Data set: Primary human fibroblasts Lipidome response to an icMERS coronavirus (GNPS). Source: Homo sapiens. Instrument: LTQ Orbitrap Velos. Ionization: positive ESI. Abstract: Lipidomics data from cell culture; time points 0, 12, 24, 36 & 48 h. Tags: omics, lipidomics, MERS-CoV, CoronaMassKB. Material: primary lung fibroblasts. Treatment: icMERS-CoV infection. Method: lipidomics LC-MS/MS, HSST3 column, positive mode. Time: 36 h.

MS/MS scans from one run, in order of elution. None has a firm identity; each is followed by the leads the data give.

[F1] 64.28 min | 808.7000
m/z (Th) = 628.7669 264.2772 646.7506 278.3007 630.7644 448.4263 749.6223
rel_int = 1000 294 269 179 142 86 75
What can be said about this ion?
Best ion formula, uncertain: C49H94NO7+. A better scan would help confirm this. Some main peaks are unassigned, so the spectrum may be mixed.

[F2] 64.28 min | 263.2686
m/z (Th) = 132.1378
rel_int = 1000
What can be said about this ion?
Best ion formula, uncertain: C14H35N2O2+. A better scan would help confirm this.
Assigned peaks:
132.1378 = C7H18NO+

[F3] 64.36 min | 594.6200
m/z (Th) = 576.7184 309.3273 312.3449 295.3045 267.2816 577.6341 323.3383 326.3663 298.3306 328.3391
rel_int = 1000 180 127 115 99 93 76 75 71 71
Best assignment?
The ion is C39H80NO2+. A better scan would help confirm this.

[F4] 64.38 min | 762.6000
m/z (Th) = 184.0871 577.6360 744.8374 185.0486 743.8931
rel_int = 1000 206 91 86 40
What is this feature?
A weak lead: PC 34:0, C42H84NO8P, [M+H]+. A better scan would help confirm this.

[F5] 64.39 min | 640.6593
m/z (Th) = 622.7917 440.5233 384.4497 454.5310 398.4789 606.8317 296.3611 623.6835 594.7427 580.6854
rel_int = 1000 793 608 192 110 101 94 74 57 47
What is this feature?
Best ion formula, uncertain: C41H86NO3+. A better scan would help confirm this.

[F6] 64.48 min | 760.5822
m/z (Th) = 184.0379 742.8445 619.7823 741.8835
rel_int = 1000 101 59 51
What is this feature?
Likely formula C42H82NO8P ([M+H]+, ion C42H83NO8P+). A better scan would help confirm this.

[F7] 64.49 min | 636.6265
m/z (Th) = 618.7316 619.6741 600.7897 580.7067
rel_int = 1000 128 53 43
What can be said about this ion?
The ion is C41H82NO3+. A better scan would help confirm this. Some main peaks are unassigned, so the spectrum may be mixed.

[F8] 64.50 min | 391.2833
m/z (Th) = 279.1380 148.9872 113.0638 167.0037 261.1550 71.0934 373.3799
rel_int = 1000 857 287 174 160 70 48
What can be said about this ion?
Reads as siloxane background ion. A better scan would help confirm this.

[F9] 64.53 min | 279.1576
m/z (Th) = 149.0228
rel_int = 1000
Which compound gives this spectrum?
Likely formula C16H22O4 ([M+H]+, ion C16H23O4+). Likely class: Benzene and substituted derivatives.
Assigned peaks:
149.0228 = C8H5O3+
Structure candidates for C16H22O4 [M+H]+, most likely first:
Diisobutyl phthalate, CC(C)COC(=O)c1ccccc1C(=O)OCC(C)C 0.27
Dibutyl phthalate, CCCCOC(=O)c1ccccc1C(=O)OCCCC 0.05
Octyl hydrogen phthalate, CCCCCCCCOC(=O)c1ccccc1C(=O)O 0.04
other 0.64

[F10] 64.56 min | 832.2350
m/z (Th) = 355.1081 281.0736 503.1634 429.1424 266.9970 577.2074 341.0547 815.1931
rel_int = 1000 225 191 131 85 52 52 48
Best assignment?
Reads as siloxane background ion. A better scan would help confirm this.

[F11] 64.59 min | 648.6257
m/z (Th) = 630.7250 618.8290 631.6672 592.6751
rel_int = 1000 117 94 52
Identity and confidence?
Best ion formula, uncertain: C42H82NO3+. This ion alone may not settle the call. Some main peaks are unassigned, so the spectrum may be mixed.

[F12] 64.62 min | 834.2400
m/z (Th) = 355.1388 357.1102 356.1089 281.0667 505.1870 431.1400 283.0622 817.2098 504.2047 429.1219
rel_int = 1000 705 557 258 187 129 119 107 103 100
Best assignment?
Best ion formula, uncertain: C38H44NO20+. A better scan would help confirm this.
Assigned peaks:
281.0667 = C13H13O7+
355.1388 = C17H23O8+
357.1102 = C23H17O4+
429.1219 = C15H25O14+
817.2098 = C38H41O20+ (NH3 lost)

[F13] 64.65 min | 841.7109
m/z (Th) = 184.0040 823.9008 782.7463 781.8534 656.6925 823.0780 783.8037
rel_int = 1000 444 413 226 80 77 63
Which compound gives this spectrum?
Best ion formula, uncertain: C49H98N2O6P+. A better scan would help confirm this.

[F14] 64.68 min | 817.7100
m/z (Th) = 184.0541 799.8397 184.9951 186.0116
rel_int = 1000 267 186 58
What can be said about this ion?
Best ion formula, uncertain: C47H98N2O6P+. A better scan would help confirm this. Some main peaks are unassigned, so the spectrum may be mixed.

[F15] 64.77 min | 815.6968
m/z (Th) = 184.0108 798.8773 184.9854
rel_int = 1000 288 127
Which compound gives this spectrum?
Best ion formula, uncertain: C47H96N2O6P+.

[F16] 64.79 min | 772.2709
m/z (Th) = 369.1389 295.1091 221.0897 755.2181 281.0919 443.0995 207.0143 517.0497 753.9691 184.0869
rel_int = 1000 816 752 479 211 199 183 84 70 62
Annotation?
Reads as siloxane background ion. A better scan would help confirm this.

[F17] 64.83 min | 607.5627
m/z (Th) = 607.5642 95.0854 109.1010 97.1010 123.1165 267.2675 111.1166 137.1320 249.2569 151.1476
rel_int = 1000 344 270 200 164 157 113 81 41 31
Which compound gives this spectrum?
The ion is C39H75O4+.
Assigned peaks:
95.0854 = C7H11+
97.1010 = C7H13+
109.1010 = C8H13+
111.1166 = C8H15+
123.1165 = C9H15+
137.1320 = C10H17+
151.1476 = C11H19+
249.2569 = C18H33+
267.2675 = C18H35O+
607.5642 = C39H75O4+ (precursor)

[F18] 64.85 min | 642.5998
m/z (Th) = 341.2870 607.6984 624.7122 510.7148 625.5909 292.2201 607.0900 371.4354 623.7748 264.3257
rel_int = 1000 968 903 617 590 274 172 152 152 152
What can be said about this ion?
Best ion formula, uncertain: C39H80NO5+. A better scan would help confirm this.

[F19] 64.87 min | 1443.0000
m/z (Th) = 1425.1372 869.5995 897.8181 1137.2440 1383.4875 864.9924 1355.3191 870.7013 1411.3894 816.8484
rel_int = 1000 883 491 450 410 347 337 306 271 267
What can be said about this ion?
Best ion formula, uncertain: C79H146NO17P2+. A better scan would help confirm this. Some main peaks are unassigned, so the spectrum may be mixed.

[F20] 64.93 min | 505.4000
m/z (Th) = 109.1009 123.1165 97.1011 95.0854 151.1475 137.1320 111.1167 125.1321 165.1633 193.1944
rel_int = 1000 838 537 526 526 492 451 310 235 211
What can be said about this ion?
Fragments with one fitting formula: 165.1633 C12H21+, 151.1475 C11H19+, 137.1320 C10H17+, 125.1321 C9H17+, 123.1165 C9H15+, 111.1167 C8H15+, 109.1009 C8H13+, 97.1011 C7H13+, 95.0854 C7H11+. Formula candidates: C30H53N2O4+ 0.20; C35H53O2+ 0.10. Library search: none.

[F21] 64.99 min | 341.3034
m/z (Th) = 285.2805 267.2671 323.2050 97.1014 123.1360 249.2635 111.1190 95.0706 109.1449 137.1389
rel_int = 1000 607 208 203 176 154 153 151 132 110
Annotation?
Best ion formula, uncertain: C21H41O3+.
Assigned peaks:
97.1014 = C7H13+
267.2671 = C18H35O+ (C3H6O2 lost)
285.2805 = C18H37O2+ (C3H4O lost)

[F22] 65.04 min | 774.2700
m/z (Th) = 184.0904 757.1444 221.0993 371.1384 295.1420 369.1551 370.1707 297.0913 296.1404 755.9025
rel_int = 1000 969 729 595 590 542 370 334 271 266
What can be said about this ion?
Reads as siloxane background ion. A better scan would help confirm this.

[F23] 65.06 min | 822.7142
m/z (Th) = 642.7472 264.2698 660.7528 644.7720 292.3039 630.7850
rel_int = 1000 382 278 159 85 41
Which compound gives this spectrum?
Best ion formula, uncertain: C50H96NO7+. Some main peaks are unassigned, so the spectrum may be mixed.

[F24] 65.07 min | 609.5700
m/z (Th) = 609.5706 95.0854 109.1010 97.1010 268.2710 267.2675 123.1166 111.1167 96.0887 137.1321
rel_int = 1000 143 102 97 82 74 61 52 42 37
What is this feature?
Fragments with one fitting formula: 137.1321 C10H17+, 123.1166 C9H15+, 111.1167 C8H15+, 109.1010 C8H13+, 97.1010 C7H13+, 95.0854 C7H11+. Formula: undetermined. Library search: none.

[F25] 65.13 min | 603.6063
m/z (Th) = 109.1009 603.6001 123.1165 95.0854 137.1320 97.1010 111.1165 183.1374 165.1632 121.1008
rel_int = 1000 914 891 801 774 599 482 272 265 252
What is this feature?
Formula candidates: C41H79O2+ 0.90. If C41H79O2+: fragment formulas: 183.1374 C11H19O2+, 165.1632 C12H21+, 137.1320 C10H17+, 123.1165 C9H15+, 121.1008 C9H13+, 111.1165 C8H15+, 109.1009 C8H13+, 97.1010 C7H13+, 95.0854 C7H11+. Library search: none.

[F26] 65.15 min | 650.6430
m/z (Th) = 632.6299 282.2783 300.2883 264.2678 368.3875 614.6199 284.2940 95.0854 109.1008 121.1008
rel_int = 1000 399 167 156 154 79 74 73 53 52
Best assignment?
A weak lead: Cer 42:1;O2, C42H83NO3, [M+H]+.
Assigned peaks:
95.0854 = C7H11+
109.1008 = C8H13+
121.1008 = C9H13+
264.2678 = C18H34N+
282.2783 = C18H36NO+
284.2940 = C18H38NO+
300.2883 = C18H38NO2+
368.3875 = C24H50NO+
614.6199 = C42H80NO+ (2 H2O lost)
632.6299 = C42H82NO2+ (H2O lost)

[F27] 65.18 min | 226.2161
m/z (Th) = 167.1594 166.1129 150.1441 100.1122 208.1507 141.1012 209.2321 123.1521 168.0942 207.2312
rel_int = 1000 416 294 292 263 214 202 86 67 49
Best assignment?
Best ion formula, uncertain: C14H28NO+. A better scan would help confirm this. Some main peaks are unassigned, so the spectrum may be mixed.

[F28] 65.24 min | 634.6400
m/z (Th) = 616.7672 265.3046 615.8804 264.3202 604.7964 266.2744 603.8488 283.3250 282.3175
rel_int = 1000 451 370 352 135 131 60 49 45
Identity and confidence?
Reads as inorganic or metal-containing ion. A better scan would help confirm this.

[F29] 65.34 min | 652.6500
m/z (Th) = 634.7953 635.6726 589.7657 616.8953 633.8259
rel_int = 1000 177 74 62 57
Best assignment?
Best ion formula, uncertain: C42H84NO3+. What was isolated is the M+2 isotope of that ion.

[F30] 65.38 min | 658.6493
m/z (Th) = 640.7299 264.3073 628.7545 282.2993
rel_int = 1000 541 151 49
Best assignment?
The ion is C44H84NO2+. A better scan would help confirm this. Some main peaks are unassigned, so the spectrum may be mixed.

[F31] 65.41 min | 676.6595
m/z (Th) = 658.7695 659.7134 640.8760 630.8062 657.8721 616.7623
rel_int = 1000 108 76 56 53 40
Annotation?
The ion is C44H86NO3+. A better scan would help confirm this.

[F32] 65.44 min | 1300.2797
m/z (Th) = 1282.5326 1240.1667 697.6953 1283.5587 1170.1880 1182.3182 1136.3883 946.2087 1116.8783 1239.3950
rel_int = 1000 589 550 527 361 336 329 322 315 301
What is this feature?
Best ion formula, uncertain: C84H167N2O6+. This ion alone may not settle the call. Some main peaks are unassigned, so the spectrum may be mixed.

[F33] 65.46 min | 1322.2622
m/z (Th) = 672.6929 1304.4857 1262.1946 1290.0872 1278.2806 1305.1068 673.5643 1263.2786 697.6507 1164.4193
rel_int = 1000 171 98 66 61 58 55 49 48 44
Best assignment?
Best ion formula, uncertain: C84H166N2NaO6+. This ion alone may not settle the call. Some main peaks are unassigned, so the spectrum may be mixed.

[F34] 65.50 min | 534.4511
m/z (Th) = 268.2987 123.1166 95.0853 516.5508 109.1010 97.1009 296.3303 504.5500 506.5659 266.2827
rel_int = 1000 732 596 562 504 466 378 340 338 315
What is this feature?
Fragments with one fitting formula: 123.1166 C9H15+, 109.1010 C8H13+, 97.1009 C7H13+, 95.0853 C7H11+. Formula candidates: C33H60NO4+ 0.37. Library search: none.
